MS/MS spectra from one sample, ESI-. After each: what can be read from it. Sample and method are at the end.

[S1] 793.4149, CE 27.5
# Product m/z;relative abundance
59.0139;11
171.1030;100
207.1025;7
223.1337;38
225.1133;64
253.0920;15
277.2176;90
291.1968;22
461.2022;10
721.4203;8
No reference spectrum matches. No formula scored well. Low-mass fragments fit 171.1030 C9H15O3-, 59.0139 C2H3O2-.

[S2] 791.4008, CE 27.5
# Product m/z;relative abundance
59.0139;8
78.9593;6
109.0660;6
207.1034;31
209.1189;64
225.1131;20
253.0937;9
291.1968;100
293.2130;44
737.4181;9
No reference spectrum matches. No formula scored well. Low-mass fragments fit 109.0660 C7H9O-, 59.0139 C2H3O2-.

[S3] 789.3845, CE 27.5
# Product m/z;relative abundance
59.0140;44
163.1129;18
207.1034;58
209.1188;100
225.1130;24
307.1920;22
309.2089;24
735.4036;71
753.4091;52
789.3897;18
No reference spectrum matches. No formula scored well. Neutral losses: HCl to 753.4091. Low-mass fragments fit 163.1129 C11H15O-, 59.0140 C2H3O2-.

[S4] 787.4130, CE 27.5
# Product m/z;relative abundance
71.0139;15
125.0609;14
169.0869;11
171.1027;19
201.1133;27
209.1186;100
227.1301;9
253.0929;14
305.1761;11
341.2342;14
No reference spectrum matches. No formula scored well. Low-mass fragments fit 171.1027 C9H15O3-, 125.0609 C7H9O2-, 71.0139 C3H3O2-.

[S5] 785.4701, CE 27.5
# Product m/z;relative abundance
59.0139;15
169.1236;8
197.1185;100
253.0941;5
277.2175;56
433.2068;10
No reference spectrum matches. No formula scored well. Low-mass fragments fit 169.1236 C10H17O2-, 59.0139 C2H3O2-.

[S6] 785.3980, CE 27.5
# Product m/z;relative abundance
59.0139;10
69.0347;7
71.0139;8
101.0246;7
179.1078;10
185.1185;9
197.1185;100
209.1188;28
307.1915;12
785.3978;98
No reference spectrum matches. No formula scored well. Low-mass fragments fit 71.0139 C3H3O2-, 69.0347 C4H5O-, 59.0139 C2H3O2-.

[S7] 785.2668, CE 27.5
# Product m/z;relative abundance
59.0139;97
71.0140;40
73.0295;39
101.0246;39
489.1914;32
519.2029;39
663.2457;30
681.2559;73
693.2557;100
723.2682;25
Fragment formulas: 693.2557 C37H41O13-, 681.2559 C36H41O13-, 59.0139 C2H3O2-. Best ion formula, uncertain: C39H45O17-. (p = 0.81).

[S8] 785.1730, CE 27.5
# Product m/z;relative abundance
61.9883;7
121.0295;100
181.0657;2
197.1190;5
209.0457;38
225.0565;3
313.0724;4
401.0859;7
Fragments: 209.0457 C10H9O5-, 197.1190 C11H17O3-, 121.0295 C7H5O2-. Tentatively O=C(O)c1ccc(C(=O)OCCOC(=O)c2ccc(C(=O)OCCOC(=O)c3ccc(C(=O)OCCOC(=O)c4ccc(C(=O)OCCO)cc4)cc3)cc2)cc1 (C40H34O17, [M-H]-). (p = 0.66).
Candidates for C40H34O17 [M-H]-, with the chance of each: O=C(O)c1ccc(C(=O)OCCOC(=O)c2ccc(C(=O)OCCOC(=O)c3ccc(C(=O)OCCOC(=O)c4ccc(C(=O)OCCO)cc4)cc3)cc2)cc1 (0.66); other (0.34)

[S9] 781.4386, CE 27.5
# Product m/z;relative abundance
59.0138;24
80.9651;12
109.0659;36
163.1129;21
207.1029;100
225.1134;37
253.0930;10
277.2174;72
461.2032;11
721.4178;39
Main product ions: 277.2174 C18H29O2-, 207.1029 C12H15O3-. Best ion formula, uncertain: C41H65O14-. (p = 0.58).

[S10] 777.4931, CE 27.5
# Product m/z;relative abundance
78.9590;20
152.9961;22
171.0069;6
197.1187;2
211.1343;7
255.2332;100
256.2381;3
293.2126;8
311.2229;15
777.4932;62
Main product ions: 311.2229 C18H31O4-, 255.2332 C16H31O2-, 152.9961 C3H6O5P-, 78.9590 O3P-. Best ion formula, uncertain: C40H74O12P-.

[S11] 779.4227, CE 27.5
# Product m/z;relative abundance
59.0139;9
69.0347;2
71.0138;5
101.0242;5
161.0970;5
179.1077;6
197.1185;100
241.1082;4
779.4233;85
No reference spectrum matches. No formula scored well. Low-mass fragments fit 71.0138 C3H3O2-, 59.0139 C2H3O2-.

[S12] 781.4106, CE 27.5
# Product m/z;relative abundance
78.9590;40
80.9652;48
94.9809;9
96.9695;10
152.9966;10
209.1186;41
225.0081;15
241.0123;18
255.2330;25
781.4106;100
Assigned ions: 255.2330 C16H31O2-, 209.1186 C12H17O3-, 78.9590 O3P-. Best ion formula, uncertain: C37H66O15P-. (p = 0.80).

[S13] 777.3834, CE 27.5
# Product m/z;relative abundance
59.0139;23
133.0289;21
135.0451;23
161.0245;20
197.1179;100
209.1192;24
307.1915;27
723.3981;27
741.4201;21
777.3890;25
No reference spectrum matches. No formula scored well. Low-mass fragments fit 59.0139 C2H3O2-.

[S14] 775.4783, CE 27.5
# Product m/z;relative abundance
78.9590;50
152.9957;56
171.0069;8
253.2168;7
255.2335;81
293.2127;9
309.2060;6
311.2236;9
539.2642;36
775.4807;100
Peaks explained: 255.2335 C16H31O2-, 152.9957 C3H6O5P-. Best ion formula, uncertain: C40H72O12P-.

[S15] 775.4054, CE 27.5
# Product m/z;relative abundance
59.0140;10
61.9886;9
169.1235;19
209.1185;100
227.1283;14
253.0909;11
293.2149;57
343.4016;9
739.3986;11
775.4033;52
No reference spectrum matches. No formula scored well. Low-mass fragments fit 169.1235 C10H17O2-, 59.0140 C2H3O2-.

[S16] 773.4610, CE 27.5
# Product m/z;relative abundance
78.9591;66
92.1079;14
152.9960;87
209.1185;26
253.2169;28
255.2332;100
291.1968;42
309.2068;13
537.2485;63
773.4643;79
Fragment formulas: 537.2485 C24H42O11P-, 291.1968 C18H27O3-, 255.2332 C16H31O2-, 253.2169 C16H29O2-, 152.9960 C3H6O5P-, 78.9591 O3P-. Best ion formula, uncertain: C40H70O12P-.

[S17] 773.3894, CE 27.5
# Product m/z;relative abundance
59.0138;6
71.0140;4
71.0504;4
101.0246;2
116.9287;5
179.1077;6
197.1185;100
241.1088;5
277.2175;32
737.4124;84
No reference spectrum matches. No formula scored well. Neutral losses: HCl to 737.4124. Low-mass fragments fit 59.0138 C2H3O2-.

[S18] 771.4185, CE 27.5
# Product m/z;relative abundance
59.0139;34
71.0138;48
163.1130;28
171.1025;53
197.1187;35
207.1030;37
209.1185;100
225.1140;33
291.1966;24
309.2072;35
Peaks explained: 209.1185 C12H17O3-, 171.1025 C9H15O3-, 71.0138 C3H3O2-. Best ion formula, uncertain: C39H63O15-. (p = 0.59).

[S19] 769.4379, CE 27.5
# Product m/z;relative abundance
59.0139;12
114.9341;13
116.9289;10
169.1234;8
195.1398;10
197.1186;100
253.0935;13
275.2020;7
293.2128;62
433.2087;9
Fragment formulas: 293.2128 C18H29O3-, 253.0935 C9H17O8-, 197.1186 C11H17O3-, 59.0139 C2H3O2-. Best ion formula, uncertain: C40H65O14-. (p = 0.51).

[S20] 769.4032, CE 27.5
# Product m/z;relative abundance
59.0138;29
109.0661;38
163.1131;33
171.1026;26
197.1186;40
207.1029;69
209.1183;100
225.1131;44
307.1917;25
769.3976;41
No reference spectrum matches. No formula scored well. Low-mass fragments fit 163.1131 C11H15O-, 109.0661 C7H9O-, 59.0138 C2H3O2-.

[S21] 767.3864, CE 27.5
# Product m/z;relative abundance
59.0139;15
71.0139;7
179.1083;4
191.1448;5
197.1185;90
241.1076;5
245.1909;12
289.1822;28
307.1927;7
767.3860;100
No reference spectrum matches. No formula scored well. Low-mass fragments fit 71.0139 C3H3O2-, 59.0139 C2H3O2-.

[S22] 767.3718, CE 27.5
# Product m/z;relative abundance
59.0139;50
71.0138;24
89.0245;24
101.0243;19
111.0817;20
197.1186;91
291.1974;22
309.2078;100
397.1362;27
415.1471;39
Assigned ions: 309.2078 C18H29O4-, 197.1186 C11H17O3-. Best ion formula, uncertain: C35H59O18-. (p = 0.56).

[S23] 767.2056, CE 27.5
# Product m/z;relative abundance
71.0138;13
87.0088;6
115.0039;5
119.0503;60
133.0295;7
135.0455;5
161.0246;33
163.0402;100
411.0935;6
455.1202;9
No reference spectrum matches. No formula scored well. Low-mass fragments fit 115.0039 C4H3O4-, 87.0088 C3H3O3-, 71.0138 C3H3O2-.

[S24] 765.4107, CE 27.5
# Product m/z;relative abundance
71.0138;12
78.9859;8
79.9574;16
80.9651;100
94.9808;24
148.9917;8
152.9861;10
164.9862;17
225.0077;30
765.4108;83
Fragment formulas: 225.0077 C6H9O7S-, 80.9651 HO3S-. Best ion formula, uncertain: C37H65O14S-. (p = 0.50).

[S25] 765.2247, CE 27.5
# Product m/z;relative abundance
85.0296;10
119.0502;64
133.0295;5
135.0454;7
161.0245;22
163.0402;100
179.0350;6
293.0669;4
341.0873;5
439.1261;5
Assigned ions: 163.0402 C9H7O3-, 161.0245 C9H5O3-, 119.0502 C8H7O-, 85.0296 C4H5O2-. Best ion formula, uncertain: C35H41O19-. (p = 0.79).

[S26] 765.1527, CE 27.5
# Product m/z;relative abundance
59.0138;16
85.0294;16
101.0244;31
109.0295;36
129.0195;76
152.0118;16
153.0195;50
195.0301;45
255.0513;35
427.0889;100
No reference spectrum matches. No formula scored well. Low-mass fragments fit 129.0195 C5H5O4-, 109.0295 C6H5O2-, 101.0244 C4H5O3-.

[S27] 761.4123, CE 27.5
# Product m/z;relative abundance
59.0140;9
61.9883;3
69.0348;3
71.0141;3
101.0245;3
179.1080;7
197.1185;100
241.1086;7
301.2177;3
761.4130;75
Fragment formulas: 197.1185 C11H17O3-, 59.0140 C2H3O2-. Best ion formula, uncertain: C41H61O13-. (p = 0.58).

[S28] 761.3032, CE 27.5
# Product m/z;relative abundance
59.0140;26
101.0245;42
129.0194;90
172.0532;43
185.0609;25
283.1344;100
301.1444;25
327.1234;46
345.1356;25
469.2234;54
Assigned ions: 469.2234 C27H33O7-, 327.1234 C19H19O5-, 283.1344 C18H19O3-, 129.0194 C5H5O4-. Best ion formula, uncertain: C38H49O16-. (p = 0.59).

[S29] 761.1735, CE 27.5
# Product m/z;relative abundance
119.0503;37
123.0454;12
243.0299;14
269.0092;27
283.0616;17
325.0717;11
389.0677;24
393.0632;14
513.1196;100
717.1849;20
Assigned ions: 717.1849 C37H33O15-, 513.1196 C29H21O9-, 389.0677 C22H13O7-, 283.0616 C16H11O5-, 243.0299 C13H7O5-, 119.0503 C8H7O-. Likely formula C38H34O17 ([M-H]-, ion C38H33O17-). (p = 0.88).

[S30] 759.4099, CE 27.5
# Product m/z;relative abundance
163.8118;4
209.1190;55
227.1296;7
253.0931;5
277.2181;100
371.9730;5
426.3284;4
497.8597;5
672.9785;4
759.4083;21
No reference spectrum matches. Ranked ion formulas (unconfirmed): C45H59O10- (score 0.26, explains 67%).

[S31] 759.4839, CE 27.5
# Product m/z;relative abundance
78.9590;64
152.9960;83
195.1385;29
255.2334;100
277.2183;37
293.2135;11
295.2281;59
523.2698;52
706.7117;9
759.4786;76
Main product ions: 295.2281 C18H31O3-, 255.2334 C16H31O2-, 152.9960 C3H6O5P-, 78.9590 O3P-. Likely formula C40H73O11P ([M-H]-, ion C40H72O11P-). Likely class: Glycerophospholipids. (p = 0.95).

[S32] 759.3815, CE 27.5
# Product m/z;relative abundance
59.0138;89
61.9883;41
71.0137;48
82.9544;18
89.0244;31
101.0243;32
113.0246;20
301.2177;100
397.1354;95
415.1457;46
Fragment formulas: 397.1354 C15H25O12-, 301.2177 C20H29O2-. Best ion formula, uncertain: C37H59O16-. (p = 0.65).

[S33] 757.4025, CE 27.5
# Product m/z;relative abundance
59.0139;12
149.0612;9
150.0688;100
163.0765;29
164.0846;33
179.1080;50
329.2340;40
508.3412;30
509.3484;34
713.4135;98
Main product ions: 713.4135 C37H61O13-, 509.3484 C29H49O7-, 329.2340 C18H33O5-, 179.1080 C11H15O2-, 163.0765 C10H11O2-, 59.0139 C2H3O2-. Best ion formula, uncertain: C38H61O15-. (p = 0.68).

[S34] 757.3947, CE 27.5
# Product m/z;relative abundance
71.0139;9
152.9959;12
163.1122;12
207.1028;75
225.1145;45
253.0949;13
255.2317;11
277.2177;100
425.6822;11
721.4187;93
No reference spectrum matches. No formula scored well. Neutral losses: HCl to 721.4187. Low-mass fragments fit 71.0139 C3H3O2-.

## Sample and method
Source given for the study: Alsophila spinulosa
Acquired on: Q Exactive
Data set: Reference metabolome of Alsophila spinulosa, several tissues, redundant spectra removed
